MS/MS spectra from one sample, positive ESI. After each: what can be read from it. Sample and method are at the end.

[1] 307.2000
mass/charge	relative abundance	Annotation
81.0699	3.61
95.0855	7.23	C7H11+
122.0965	27.95	C8H12N+ (loss of C9H15NO3)
126.0917	9.59	C7H12NO+ (loss of C10H15NO2)
137.0598	7.28	C8H9O2+ (loss of C9H18N2O)
164.1074	8.40	C10H14NO+ (loss of C7H13NO2)
182.1177	100.00	C10H16NO2+ (loss of C7H11NO)
247.1799	18.04	C15H23N2O+ (loss of C2H4O2)
289.1522	3.50
307.2002	12.41	precursor
What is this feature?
Best ion formula, uncertain: C17H27N2O3+. tR 8.9 min.

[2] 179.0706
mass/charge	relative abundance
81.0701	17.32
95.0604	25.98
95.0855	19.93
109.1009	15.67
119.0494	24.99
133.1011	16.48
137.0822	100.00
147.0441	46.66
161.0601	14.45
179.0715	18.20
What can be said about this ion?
Ion formula C10H11O3+; adduct and structure open. tR 8.9 min.

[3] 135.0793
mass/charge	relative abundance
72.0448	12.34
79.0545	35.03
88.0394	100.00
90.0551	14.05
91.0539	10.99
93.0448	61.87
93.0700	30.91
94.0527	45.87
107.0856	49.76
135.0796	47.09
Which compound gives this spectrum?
Mass differences fit CO to 107.0856, C2H2O to 93.0700. Low-mass fragments fit 107.0856 C8H11+, 93.0700 C7H9+, 93.0448 C5H5N2+, 91.0539 C7H7+, 79.0545 C6H7+. Formula: undetermined. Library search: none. tR 8.9 min.

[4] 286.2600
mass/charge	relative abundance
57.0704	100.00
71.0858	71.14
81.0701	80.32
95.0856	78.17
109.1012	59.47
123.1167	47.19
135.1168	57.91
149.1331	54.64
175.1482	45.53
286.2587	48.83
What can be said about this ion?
Low-mass fragments fit 81.0701 C6H9+, 71.0858 C5H11+, 57.0704 C4H9+. Formula: undetermined. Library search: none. tR 8.9 min.

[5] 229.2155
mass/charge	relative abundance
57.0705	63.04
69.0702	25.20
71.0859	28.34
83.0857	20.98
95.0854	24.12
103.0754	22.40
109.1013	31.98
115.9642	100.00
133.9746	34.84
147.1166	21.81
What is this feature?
Low-mass fragments fit 83.0857 C6H11+, 71.0859 C5H11+, 69.0702 C5H9+, 57.0705 C4H9+. Formula: undetermined. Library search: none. tR 8.8 min.

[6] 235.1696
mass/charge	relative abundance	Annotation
57.0704	24.39	C4H9+ (loss of C11H14O2)
69.0704	9.75	C5H9+ (loss of C10H14O2)
81.0702	29.93	C6H9+ (loss of C9H14O2)
83.0857	9.59	C6H11+ (loss of C9H12O2)
95.0855	40.45	C7H11+ (loss of C8H12O2)
109.1013	28.25	C8H13+ (loss of C7H10O2)
113.9638	26.98
131.9744	9.14
179.1062	26.90	C11H15O2+ (loss of C4H8)
235.1691	100.00	precursor
Which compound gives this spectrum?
Likely formula C15H22O2 ([M+H]+, ion C15H23O2+). tR 8.8 min.

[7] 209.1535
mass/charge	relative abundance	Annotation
55.0183	44.38	C3H3O+ (loss of C10H18O)
93.0699	45.92	C7H9+ (loss of C6H12O2)
107.0854	45.65	C8H11+ (loss of C5H10O2)
121.1011	40.41
133.1010	41.41
145.1012	35.30	C11H13+ (loss of C2H8O2)
149.0598	36.25
151.1119	36.23	C10H15O+ (loss of C3H6O)
162.0549	100.00
209.1531	50.34	precursor
Identity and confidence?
Likely formula C13H20O2 ([M+H]+, ion C13H21O2+). tR 8.8 min.

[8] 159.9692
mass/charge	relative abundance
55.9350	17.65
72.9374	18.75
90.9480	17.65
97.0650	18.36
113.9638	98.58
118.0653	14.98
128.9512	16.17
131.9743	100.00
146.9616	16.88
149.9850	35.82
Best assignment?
Likely inorganic or metal-containing ion. tR 8.8 min.

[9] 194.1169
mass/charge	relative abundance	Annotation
81.0702	17.41	C6H9+ (loss of C5H7NO2)
93.0700	15.75	C7H9+ (loss of C4H7NO2)
105.0700	16.20	C8H9+ (loss of C3H7NO2)
107.0860	20.28	C8H11+ (loss of C3H5NO2)
133.1010	16.33
135.0440	40.16	C8H7O2+ (loss of C3H9N)
135.1169	17.88	C10H15+ (loss of CHNO2)
166.1230	20.32	C10H16NO+ (loss of CO)
188.9247	54.49
194.1177	100.00	precursor
What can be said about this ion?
Likely formula C11H15NO2 ([M+H]+, ion C11H16NO2+). This scan alone may not settle the call. tR 8.9 min.

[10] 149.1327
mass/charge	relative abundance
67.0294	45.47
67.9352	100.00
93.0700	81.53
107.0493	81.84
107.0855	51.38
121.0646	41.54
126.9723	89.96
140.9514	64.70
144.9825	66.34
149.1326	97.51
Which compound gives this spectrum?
Ion formula C11H17+; adduct and structure open. tR 9.0 min.

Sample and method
Source: Homo sapiens
MS platform: Q Exactive
Sample metadata: clinical group: healthy; material: feces; extract: ethanol-water (9:1); method: C18 positive ESI, Q Exactive
Project: Amerindians UrbanizationGradient
